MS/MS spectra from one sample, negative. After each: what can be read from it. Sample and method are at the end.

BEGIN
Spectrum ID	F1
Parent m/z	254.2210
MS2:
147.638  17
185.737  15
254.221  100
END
The ion is C16H29O2-. What was isolated is the M+1 isotope of that ion. It comes off at 3.4 min. Collision energy 77.

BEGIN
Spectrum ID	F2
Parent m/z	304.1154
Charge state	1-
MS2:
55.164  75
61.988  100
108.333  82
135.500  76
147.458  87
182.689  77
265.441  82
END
Ion formula probably C11H18N3O7-. A better scan would help confirm this. Much of the strong signal is not assigned to this ion. It comes off at 3.4 min. Collision energy 77.

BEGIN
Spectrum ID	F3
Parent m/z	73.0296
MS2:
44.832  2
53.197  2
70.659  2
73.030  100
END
The ion is C3H5O2-. A better scan would help confirm this. It comes off at 3.4 min. Collision energy 77.

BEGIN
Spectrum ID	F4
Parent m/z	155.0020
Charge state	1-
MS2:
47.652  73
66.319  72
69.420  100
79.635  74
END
Ion formula probably C3H7O5S-. A better scan would help confirm this. Much of the strong signal is not assigned to this ion. It comes off at 3.4 min. Collision energy 77.

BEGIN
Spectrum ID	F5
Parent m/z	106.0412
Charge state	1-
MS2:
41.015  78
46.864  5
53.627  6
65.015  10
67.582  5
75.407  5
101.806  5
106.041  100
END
Likely formula C5H5N3 ([M-H]-, ion C5H4N3-). Estimated probability 0.90. It comes off at 3.4 min. Collision energy 77.
Fragment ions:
- m/z 65.015 C3HN2- loss of C2H3N
- m/z 106.041 C5H4N3- precursor
Candidates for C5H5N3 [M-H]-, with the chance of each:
- 5-ethynyl-1H-imidazol-2-amine, C#Cc1cnc(N)[nH]1, p=0.11
- CC(CC#N)=NC#N (in silico), p=0.04
- something else, p=0.85

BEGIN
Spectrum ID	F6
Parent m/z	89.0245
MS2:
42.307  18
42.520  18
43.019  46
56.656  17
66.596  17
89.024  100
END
The ion is C3H5O3-. A better scan would help confirm this. It comes off at 3.5 min. Collision energy 77.

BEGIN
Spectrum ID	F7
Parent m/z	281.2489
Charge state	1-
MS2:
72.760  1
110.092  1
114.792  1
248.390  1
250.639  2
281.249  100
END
The ion is C18H33O2-. A better scan would help confirm this. It comes off at 3.5 min. Collision energy 77.

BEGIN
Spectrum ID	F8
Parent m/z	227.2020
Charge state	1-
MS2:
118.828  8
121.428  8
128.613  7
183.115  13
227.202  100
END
Ion formula probably C14H27O2-. A better scan would help confirm this. It comes off at 3.5 min. Collision energy 77.

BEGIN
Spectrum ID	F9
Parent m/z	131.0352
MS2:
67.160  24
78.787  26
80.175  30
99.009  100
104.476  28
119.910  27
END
The ion is C5H7O4-. A better scan would help confirm this. Much of the strong signal is not assigned to this ion. It comes off at 3.5 min. Collision energy 77.

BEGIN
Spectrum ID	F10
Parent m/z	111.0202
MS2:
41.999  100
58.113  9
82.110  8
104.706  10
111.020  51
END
The ion is C4H3N2O2-. A better scan would help confirm this. Estimated probability 0.98. It comes off at 3.5 min. Collision energy 77.
Fragment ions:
- m/z 41.999 CNO- loss of C3H3NO
- m/z 111.020 C4H3N2O2- precursor

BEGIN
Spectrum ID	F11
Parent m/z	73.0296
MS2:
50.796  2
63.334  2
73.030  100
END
The ion is C3H5O2-. A better scan would help confirm this. It comes off at 3.5 min. Collision energy 77.

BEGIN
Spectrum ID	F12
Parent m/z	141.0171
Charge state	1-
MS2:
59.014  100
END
Ion formula probably C4H6NaO4-. Another ion of the same compound would help confirm this. Estimated probability 0.80. It comes off at 3.5 min. Collision energy 77.
Fragment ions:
- m/z 59.014 C2H3O2- loss of C2H3NaO2

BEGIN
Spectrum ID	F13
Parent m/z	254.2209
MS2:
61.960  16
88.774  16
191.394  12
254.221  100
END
The ion is C16H29O2-. What was isolated is the M+1 isotope of that ion. It comes off at 3.5 min. Collision energy 77.

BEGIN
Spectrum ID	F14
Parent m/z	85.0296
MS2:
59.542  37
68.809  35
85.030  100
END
Ion formula probably C4H5O2-. A better scan would help confirm this. It comes off at 3.5 min. Collision energy 77.

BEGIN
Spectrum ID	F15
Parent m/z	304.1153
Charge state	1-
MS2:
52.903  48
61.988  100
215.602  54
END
Ion formula probably C11H18N3O7-. A better scan would help confirm this. Much of the strong signal is not assigned to this ion. It comes off at 3.5 min. Collision energy 77.

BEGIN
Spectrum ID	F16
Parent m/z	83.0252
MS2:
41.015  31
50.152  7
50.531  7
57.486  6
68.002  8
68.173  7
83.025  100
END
Likely formula C3H4N2O ([M-H]-, ion C3H3N2O-). Estimated probability 0.99. It comes off at 3.5 min. Collision energy 77.
Fragment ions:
- m/z 68.002 C2N2O-•
- m/z 83.025 C3H3N2O- precursor
Candidates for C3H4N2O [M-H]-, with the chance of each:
- N-cyanoacetamide, CC(=O)NC#N, p=0.39
- something else, p=0.61

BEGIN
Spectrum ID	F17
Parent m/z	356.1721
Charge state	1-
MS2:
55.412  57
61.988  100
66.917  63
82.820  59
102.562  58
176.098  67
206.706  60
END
Ion formula probably C17H26NO7-. Much of the strong signal is not assigned to this ion. It comes off at 3.5 min. Collision energy 77.

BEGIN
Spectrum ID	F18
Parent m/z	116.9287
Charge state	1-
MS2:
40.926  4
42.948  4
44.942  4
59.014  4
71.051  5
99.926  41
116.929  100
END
Unknown. It comes off at 3.5 min. Collision energy 77.

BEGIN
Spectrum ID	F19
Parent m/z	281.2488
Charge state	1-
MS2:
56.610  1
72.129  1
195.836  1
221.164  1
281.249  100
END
Ion formula probably C18H33O2-. A better scan would help confirm this. It comes off at 3.5 min. Collision energy 77.

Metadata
Organism: Escherichia coli
Acquired on: Thermo Orbitrap Exploris 240
Preparation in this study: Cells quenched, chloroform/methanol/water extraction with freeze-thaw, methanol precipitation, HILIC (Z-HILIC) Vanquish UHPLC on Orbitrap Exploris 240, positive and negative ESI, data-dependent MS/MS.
This injection: dose: 4x MIC; material: bacterial cell pellet; strain: clinical isolate; time: 0 h
Title: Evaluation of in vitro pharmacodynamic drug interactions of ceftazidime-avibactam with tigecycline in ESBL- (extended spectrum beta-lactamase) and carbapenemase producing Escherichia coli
